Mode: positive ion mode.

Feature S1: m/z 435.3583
435.3590: 100 [precursor]; 338.3056: 37 [C21H40NO2+ loss of C5H7NO]; 169.1338: 33 [C9H17N2O+]; 107.0860: 8 [C8H11+]; 197.1299: 8 [C10H17N2O2+]; 118.0866: 7 [C5H12NO2+]; 93.0705: 7 [C7H9+]; 95.0862: 7 [C7H11+]; 81.0707: 6 [C6H9+]; 105.0706: 6 [C8H9+]; 109.1015: 6 [C8H13+]; 121.1018: 6 [C9H13+]; 119.0857: 6 [C9H11+]; 95.0497: 5 [C6H7O+]; 131.0856: 5 [C10H11+]; 109.0653: 5 [C7H9O+]; 91.0547: 5 [C7H7+]; 135.0811: 5 [C9H11O+]; 145.1014: 4; 417.1886: 4; 133.1017: 4; 85.0654: 4 [C5H9O+]; 125.0602: 4 [C7H9O2+]; 83.0498: 4 [C5H7O+]; 123.0808: 4 [C8H11O+]; 149.0965: 4 [C10H13O+]; 121.0652: 4 [C8H9O+]; 157.1018: 4 [C12H13+]
Identity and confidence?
Best ion formula, uncertain: C26H47N2O3+. Confidence 0.58. Retention time: 474 s.

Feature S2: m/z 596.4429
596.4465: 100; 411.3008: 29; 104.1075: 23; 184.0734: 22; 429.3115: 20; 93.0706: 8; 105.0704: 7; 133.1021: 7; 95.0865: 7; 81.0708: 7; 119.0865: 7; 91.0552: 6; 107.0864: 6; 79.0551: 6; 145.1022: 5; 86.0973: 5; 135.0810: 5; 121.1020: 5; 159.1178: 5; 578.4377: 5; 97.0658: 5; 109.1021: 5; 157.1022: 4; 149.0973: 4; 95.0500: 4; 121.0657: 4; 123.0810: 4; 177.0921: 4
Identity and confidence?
Small ions: 159.1178 C12H15+, 157.1022 C12H13+, 135.0810 C9H11O+, 123.0810 C8H11O+, 121.1020 C9H13+, 121.0657 C8H9O+, 119.0865 C9H11+, 109.1021 C8H13+, 107.0864 C8H11+, 105.0704 C8H9+, 104.1075 C5H14NO+, 95.0500 C6H7O+, 93.0706 C7H9+. Commonly read as 104.1075 (choline), though other structures fit. Formula candidates: C36H58N3O4+ 0.15. Retention time: 503 s.

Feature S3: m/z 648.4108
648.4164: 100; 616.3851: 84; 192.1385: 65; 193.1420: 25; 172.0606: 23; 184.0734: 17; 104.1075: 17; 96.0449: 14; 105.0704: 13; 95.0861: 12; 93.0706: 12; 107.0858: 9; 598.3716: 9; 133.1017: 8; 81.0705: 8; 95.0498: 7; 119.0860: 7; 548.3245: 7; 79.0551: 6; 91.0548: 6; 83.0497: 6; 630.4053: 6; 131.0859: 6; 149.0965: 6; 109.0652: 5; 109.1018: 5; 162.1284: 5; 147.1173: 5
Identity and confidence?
Formula candidates: C36H58NO9+ 0.66. If C36H58NO9+: fragments: 616.3851 C35H54NO8+, 548.3245 C30H46NO8+, 192.1385 C12H18NO+, 172.0606 C7H10NO4+, 162.1284 C11H16N+, 149.0965 C10H13O+, 147.1173 C11H15+, 131.0859 C10H11+, 119.0860 C9H11+, 109.1018 C8H13+, 109.0652 C7H9O+, 107.0858 C8H11+, 105.0704 C8H9+, 95.0861 C7H11+, 95.0498 C6H7O+, 93.0706 C7H9+, 91.0548 C7H7+, 83.0497 C5H7O+, 81.0705 C6H9+, 79.0551 C6H7+. Retention time: 496 s.

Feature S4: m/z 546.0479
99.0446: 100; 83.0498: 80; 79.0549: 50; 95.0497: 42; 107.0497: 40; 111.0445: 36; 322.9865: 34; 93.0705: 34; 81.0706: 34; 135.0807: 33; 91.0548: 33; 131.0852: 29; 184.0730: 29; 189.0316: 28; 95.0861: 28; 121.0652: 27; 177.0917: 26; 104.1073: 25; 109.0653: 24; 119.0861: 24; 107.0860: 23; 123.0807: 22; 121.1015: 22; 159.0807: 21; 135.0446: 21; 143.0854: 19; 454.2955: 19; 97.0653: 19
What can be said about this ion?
Small ions: 135.0807 C9H11O+, 123.0807 C8H11O+, 121.1015 C9H13+, 121.0652 C8H9O+, 119.0861 C9H11+, 111.0445 C6H7O2+, 109.0653 C7H9O+, 107.0860 C8H11+, 107.0497 C7H7O+, 104.1073 C5H14NO+, 99.0446 C5H7O2+, 97.0653 C6H9O+, 95.0861 C7H11+, 95.0497 C6H7O+, 93.0705 C7H9+, 91.0548 C7H7+, 83.0498 C5H7O+, 81.0706 C6H9+, 79.0549 C6H7+. Commonly read as 104.1073 (choline), 91.0548 (benzyl or tropylium), though other structures fit. Retention time: 488 s.

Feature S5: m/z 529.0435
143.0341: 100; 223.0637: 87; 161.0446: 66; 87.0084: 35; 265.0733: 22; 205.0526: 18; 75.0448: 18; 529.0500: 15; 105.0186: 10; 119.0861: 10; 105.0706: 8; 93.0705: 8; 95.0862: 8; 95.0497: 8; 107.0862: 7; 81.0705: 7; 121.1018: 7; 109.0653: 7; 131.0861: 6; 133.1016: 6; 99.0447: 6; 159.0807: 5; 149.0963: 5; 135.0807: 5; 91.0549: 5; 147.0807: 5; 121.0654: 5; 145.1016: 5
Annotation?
Small ions: 149.0963 C10H13O+, 135.0807 C9H11O+, 131.0861 C10H11+, 121.1018 C9H13+, 119.0861 C9H11+, 109.0653 C7H9O+, 107.0862 C8H11+, 105.0706 C8H9+, 105.0186 C3H5O4+, 99.0447 C5H7O2+, 95.0862 C7H11+, 95.0497 C6H7O+, 93.0705 C7H9+, 91.0549 C7H7+, 87.0084 C3H3O3+, 81.0705 C6H9+, 75.0448 C3H7O2+. Retention time: 509 s.

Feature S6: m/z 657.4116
156.1021: 100 [C8H14NO2+]; 657.4136: 26 [precursor]; 639.4017: 10 [C37H55N2O7+ loss of H2O]; 121.0651: 6 [C8H9O+]; 595.4108: 6; 93.0705: 3; 244.1544: 2
Which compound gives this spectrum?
Best ion formula, uncertain: C37H57N2O8+. Confidence 0.54. Retention time: 500 s.

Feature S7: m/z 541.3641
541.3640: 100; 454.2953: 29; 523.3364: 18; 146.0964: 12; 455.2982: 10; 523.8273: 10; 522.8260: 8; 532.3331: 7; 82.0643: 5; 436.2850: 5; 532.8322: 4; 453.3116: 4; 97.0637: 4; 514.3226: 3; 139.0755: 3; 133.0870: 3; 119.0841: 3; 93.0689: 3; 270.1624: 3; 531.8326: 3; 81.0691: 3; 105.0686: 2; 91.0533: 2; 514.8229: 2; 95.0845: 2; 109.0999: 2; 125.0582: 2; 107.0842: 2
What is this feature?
Small ions: 146.0964 C10H12N+. Retention time: 504 s.

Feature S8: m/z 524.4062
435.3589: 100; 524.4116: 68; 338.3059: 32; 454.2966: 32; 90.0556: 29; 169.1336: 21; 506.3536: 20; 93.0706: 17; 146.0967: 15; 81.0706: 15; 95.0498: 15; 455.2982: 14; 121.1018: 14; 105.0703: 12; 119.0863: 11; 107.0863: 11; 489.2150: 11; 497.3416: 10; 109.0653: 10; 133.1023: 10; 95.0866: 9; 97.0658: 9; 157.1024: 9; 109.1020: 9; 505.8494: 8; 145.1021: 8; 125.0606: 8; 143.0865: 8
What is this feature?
Small ions: 146.0967 C10H12N+, 143.0865 C11H11+, 125.0606 C7H9O2+, 121.1018 C9H13+, 119.0863 C9H11+, 109.1020 C8H13+, 109.0653 C7H9O+, 107.0863 C8H11+, 105.0703 C8H9+, 95.0498 C6H7O+, 93.0706 C7H9+, 90.0556 C3H8NO2+, 81.0706 C6H9+. Retention time: 475 s.

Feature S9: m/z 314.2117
314.2123: 100 [precursor]; 246.1491: 71 [C15H20NO2+ loss of C5H8]; 86.0971: 49 [C5H12N+]; 254.2009: 38; 93.0704: 34 [C7H9+]; 95.0497: 27 [C6H7O+]; 91.0549: 25 [C7H7+]; 81.0706: 21 [C6H9+]; 105.0703: 21 [C8H9+]; 296.2012: 19 [C20H26NO+ loss of H2O]; 133.0647: 19 [C9H9O+]; 79.0549: 19 [C6H7+]; 246.2208: 19; 119.0858: 19 [C9H11+]; 107.0860: 17 [C8H11+]; 145.1013: 17; 131.0856: 16 [C10H11+]; 117.0702: 13 [C9H9+]; 133.1017: 13; 95.0860: 12 [C7H11+]; 143.0854: 12 [C11H11+]; 135.0807: 11 [C9H11O+]; 106.0657: 11 [C7H8N+]; 96.0814: 11 [C6H10N+]; 159.1171: 11 [C12H15+]; 189.1271: 11 [C13H17O+]; 147.1170: 10 [C11H15+]; 169.1009: 10 [C13H13+]
Best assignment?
Best ion formula, uncertain: C20H28NO2+. Confidence 0.84. Retention time: 516 s.

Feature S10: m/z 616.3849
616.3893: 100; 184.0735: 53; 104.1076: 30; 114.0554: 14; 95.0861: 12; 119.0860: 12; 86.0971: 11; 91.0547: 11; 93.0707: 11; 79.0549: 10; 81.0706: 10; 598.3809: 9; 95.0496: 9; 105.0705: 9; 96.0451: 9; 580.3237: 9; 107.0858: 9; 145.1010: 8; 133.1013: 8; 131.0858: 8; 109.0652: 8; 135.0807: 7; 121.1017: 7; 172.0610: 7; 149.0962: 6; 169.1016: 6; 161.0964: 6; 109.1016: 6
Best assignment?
Formula candidates: C35H54NO8+ 0.72. If C35H54NO8+: peaks explained: 172.0610 C7H10NO4+, 169.1016 C13H13+, 161.0964 C11H13O+, 149.0962 C10H13O+, 135.0807 C9H11O+, 131.0858 C10H11+, 121.1017 C9H13+, 119.0860 C9H11+, 114.0554 C5H8NO2+, 109.1016 C8H13+, 109.0652 C7H9O+, 107.0858 C8H11+, 105.0705 C8H9+, 104.1076 C5H14NO+, 96.0451 C5H6NO+, 95.0861 C7H11+, 95.0496 C6H7O+, 93.0707 C7H9+, 91.0547 C7H7+, 86.0971 C5H12N+, 81.0706 C6H9+, 79.0549 C6H7+. Retention time: 522 s.

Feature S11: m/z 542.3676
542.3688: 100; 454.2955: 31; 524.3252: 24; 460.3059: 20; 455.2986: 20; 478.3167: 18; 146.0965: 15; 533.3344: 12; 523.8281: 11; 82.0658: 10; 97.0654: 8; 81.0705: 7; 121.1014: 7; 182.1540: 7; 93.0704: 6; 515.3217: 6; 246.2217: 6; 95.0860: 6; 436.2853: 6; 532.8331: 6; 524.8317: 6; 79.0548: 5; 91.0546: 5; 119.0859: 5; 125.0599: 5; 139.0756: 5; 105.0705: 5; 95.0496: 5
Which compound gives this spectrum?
Small ions: 146.0965 C10H12N+, 125.0599 C7H9O2+, 121.1014 C9H13+, 119.0859 C9H11+, 105.0705 C8H9+, 97.0654 C6H9O+, 95.0860 C7H11+, 95.0496 C6H7O+, 93.0704 C7H9+, 91.0546 C7H7+, 82.0658 C5H8N+, 81.0705 C6H9+, 79.0548 C6H7+. Commonly read as 91.0546 (benzyl or tropylium), though other structures fit. Retention time: 505 s.

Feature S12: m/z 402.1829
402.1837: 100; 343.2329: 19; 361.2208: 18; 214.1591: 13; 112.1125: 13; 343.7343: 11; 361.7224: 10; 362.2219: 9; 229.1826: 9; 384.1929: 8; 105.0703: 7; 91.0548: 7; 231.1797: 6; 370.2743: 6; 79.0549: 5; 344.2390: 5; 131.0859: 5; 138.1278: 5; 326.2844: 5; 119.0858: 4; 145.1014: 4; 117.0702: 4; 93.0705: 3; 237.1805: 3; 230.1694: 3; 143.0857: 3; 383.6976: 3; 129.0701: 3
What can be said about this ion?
Small ions: 143.0857 C11H11+, 138.1278 C9H16N+, 131.0859 C10H11+, 129.0701 C10H9+, 119.0858 C9H11+, 117.0702 C9H9+, 112.1125 C7H14N+, 105.0703 C8H9+, 93.0705 C7H9+, 91.0548 C7H7+, 79.0549 C6H7+. Commonly read as 91.0548 (benzyl or tropylium), though other structures fit. Retention time: 474 s.

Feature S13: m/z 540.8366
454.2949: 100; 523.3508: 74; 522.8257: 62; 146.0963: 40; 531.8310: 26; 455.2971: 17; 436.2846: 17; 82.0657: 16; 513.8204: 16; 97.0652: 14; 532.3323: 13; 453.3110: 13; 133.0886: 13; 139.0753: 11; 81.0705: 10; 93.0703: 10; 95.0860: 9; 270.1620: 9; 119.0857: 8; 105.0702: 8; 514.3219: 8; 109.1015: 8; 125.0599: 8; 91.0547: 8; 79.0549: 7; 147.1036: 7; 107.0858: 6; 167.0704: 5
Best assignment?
Small ions: 125.0599 C7H9O2+, 119.0857 C9H11+, 109.1015 C8H13+, 107.0858 C8H11+, 105.0702 C8H9+, 97.0652 C6H9O+, 95.0860 C7H11+, 93.0703 C7H9+, 91.0547 C7H7+, 82.0657 C5H8N+, 81.0705 C6H9+, 79.0549 C6H7+. Retention time: 484 s.

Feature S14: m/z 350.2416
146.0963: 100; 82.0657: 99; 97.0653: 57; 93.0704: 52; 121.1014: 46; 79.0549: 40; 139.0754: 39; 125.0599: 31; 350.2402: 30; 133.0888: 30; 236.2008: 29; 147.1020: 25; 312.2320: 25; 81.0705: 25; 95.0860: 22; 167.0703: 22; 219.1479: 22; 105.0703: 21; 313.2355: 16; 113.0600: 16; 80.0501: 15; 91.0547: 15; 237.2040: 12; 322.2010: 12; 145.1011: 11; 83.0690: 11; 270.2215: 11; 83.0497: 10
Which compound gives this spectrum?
Small ions: 125.0599 C7H9O2+, 121.1014 C9H13+, 113.0600 C6H9O2+, 105.0703 C8H9+, 97.0653 C6H9O+, 95.0860 C7H11+, 93.0704 C7H9+, 91.0547 C7H7+, 83.0497 C5H7O+, 82.0657 C5H8N+, 81.0705 C6H9+, 80.0501 C5H6N+, 79.0549 C6H7+. Commonly read as 91.0547 (benzyl or tropylium), though other structures fit. Retention time: 479 s.

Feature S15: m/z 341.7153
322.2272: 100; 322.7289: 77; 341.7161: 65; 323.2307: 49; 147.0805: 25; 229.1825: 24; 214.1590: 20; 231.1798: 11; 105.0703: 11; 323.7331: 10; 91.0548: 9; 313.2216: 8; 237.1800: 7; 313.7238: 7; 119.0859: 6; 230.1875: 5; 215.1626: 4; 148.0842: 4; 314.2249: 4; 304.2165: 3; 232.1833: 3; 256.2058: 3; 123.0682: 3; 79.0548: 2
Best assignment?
Small ions: 119.0859 C9H11+, 105.0703 C8H9+, 91.0548 C7H7+. Retention time: 474 s.

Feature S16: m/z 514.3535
482.3271: 100 [C30H44NO4+ loss of CH4O]; 514.3548: 95 [precursor]; 464.3158: 48; 105.0702: 14 [C8H9+]; 93.0705: 13 [C7H9+]; 496.3481: 13; 95.0861: 13 [C7H11+]; 216.9686: 13; 81.0705: 12 [C6H9+]; 145.1010: 12; 119.0857: 12 [C9H11+]; 170.1180: 11 [C9H16NO2+]; 95.0497: 11 [C6H7O+]; 107.0859: 10 [C8H11+]; 152.1069: 10 [C9H14NO+]; 109.0652: 10 [C7H9O+]; 133.1014: 10; 91.0548: 9 [C7H7+]; 157.1014: 9 [C12H13+]; 107.0500: 7 [C7H7O+]; 86.0970: 7 [C5H12N+]; 131.0860: 7 [C10H11+]; 79.0551: 7 [C6H7+]; 147.0810: 7 [C10H11O+]; 109.1017: 7 [C8H13+]; 121.1017: 7 [C9H13+]; 185.1333: 7 [C14H17+]; 97.0656: 7 [C6H9O+]
What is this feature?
Best ion formula, uncertain: C31H48NO5+. Confidence 0.84. Retention time: 518 s.

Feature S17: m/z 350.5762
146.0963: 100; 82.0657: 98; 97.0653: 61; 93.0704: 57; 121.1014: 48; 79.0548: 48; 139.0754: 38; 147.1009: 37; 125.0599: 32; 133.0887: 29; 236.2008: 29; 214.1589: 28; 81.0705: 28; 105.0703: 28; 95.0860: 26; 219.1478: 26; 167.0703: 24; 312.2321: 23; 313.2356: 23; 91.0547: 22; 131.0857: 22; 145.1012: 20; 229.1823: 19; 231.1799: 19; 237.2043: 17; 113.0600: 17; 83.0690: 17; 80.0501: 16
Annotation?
Small ions: 131.0857 C10H11+, 125.0599 C7H9O2+, 121.1014 C9H13+, 113.0600 C6H9O2+, 105.0703 C8H9+, 97.0653 C6H9O+, 95.0860 C7H11+, 93.0704 C7H9+, 91.0547 C7H7+, 82.0657 C5H8N+, 81.0705 C6H9+, 80.0501 C5H6N+, 79.0548 C6H7+. Commonly read as 91.0547 (benzyl or tropylium), though other structures fit. Retention time: 482 s.

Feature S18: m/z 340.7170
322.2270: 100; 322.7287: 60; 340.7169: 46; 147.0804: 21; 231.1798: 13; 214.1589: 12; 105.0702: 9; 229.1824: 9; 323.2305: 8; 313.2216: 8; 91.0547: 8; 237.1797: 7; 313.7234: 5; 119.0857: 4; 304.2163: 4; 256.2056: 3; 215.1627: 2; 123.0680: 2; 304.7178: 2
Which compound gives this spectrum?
Small ions: 105.0702 C8H9+, 91.0547 C7H7+. Retention time: 473 s.

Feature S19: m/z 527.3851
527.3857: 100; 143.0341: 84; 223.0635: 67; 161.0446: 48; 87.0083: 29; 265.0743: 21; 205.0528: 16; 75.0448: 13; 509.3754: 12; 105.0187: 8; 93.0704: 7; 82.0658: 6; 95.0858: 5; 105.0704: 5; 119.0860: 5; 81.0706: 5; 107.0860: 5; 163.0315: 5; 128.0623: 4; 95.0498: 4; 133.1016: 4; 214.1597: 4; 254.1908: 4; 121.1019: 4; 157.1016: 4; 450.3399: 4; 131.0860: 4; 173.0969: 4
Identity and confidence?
Precursor loses H2O to 509.3754. Small ions: 119.0860 C9H11+, 107.0860 C8H11+, 105.0704 C8H9+, 105.0187 C3H5O4+, 95.0858 C7H11+, 95.0498 C6H7O+, 93.0704 C7H9+, 87.0083 C3H3O3+, 82.0658 C5H8N+, 81.0706 C6H9+, 75.0448 C3H7O2+. Retention time: 506 s.

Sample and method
Source given for the study: environmental samples
Mass spectrometer: Q Exactive
Preparation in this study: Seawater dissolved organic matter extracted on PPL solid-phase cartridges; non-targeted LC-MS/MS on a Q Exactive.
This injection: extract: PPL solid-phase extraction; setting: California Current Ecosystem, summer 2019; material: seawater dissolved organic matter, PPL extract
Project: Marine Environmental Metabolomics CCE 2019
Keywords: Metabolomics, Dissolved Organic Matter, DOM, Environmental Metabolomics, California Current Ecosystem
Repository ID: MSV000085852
